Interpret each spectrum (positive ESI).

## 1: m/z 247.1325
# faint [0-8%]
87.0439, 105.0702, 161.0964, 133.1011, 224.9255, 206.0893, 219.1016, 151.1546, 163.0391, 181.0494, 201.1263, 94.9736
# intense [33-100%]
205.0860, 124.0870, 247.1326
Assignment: The ion is C15H19O3+. A better scan would help confirm this. RT = 3.9 min.
Peaks: 247.1326 precursor; 205.0860 C12H13O3+ (loss of C3H6); 161.0964 C11H13O+ (loss of C4H6O2); 133.1011 C10H13+; 105.0702 C8H9+; 87.0439 C4H7O2+

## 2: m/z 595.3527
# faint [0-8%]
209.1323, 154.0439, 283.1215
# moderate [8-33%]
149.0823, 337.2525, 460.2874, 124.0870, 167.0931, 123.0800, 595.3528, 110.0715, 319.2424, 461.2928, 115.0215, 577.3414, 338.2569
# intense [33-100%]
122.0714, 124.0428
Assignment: Precursor loses H2O to 577.3414. Low-mass fragments fit 149.0823 C7H9N4+, 124.0870 C6H10N3+, 122.0714 C6H8N3+, 110.0715 C5H8N3+. RT = 4.1 min

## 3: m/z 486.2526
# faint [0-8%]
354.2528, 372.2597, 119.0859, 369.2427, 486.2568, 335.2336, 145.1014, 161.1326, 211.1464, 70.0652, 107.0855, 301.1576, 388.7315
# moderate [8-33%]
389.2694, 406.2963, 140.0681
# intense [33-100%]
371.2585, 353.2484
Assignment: C24H40NO7S+; most likely C24H36O7S as [M+NH4]+. No structure assigned. RT = 4.1 min

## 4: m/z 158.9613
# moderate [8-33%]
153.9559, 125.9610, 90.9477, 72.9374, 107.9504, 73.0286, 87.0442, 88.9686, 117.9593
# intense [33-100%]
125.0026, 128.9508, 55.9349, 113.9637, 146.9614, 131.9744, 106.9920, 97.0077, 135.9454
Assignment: Likely inorganic or metal-containing ion. RT = 4.0 min

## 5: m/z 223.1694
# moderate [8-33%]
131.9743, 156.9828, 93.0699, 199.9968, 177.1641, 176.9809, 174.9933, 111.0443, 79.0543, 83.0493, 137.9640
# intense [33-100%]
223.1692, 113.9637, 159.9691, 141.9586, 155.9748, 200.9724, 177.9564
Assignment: The ion is C14H23O2+. A better scan would help confirm this. Much of the strong signal is not assigned to this ion. RT = 4.1 min

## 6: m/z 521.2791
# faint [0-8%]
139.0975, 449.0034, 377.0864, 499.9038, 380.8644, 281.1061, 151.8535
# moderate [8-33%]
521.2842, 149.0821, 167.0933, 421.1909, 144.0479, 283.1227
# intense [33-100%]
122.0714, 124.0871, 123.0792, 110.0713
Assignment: Formula candidates: C26H41N4O5S+ 0.13. Low-mass fragments fit 149.0821 C7H9N4+, 139.0975 C6H11N4+, 124.0871 C6H10N3+, 122.0714 C6H8N3+, 110.0713 C5H8N3+. RT = 4.1 min

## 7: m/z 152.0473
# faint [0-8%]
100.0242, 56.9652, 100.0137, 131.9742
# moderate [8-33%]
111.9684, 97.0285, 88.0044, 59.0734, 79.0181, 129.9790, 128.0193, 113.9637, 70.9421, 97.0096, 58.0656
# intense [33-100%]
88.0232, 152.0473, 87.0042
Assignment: Ion formula probably C6H11KNO+. Another ion of the same compound would help confirm this. Much of the strong signal is not assigned to this ion. RT = 4.0 min

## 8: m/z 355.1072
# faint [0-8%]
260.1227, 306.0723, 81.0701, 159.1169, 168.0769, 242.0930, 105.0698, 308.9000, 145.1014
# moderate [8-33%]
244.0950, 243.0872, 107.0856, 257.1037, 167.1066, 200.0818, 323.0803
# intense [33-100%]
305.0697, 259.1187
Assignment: C14H19N4O5S+; most likely C14H18N4O5S as [M+H]+. No structure assigned. RT = 4.1 min.
Peaks: 323.0803 C13H15N4O4S+ (loss of CH4O); 305.0697 C13H13N4O3S+ (loss of CH6O2); 259.1187 C13H15N4O2+ (loss of CH4O3S); 257.1037 C13H13N4O2+ (loss of CH6O3S); 244.0950 C12H12N4O2+•; 243.0872 C12H11N4O2+; 242.0930 C13H12N3O2+; 200.0818 C11H10N3O+; 168.0769 C7H10N3O2+; 167.1066 C10H15O2+; 159.1169 C12H15+; 145.1014 C11H13+; 107.0856 C8H11+; 105.0698 C8H9+; 81.0701 C6H9+

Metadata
Organism: Mus musculus
Acquired on: Q Exactive
Preparation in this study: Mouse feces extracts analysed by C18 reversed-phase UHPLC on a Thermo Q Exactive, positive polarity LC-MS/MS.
Medium: high-fat diet
Material: feces
Genotype: Fpr1 knockout
Data set: SEED - Fpr1
Accession: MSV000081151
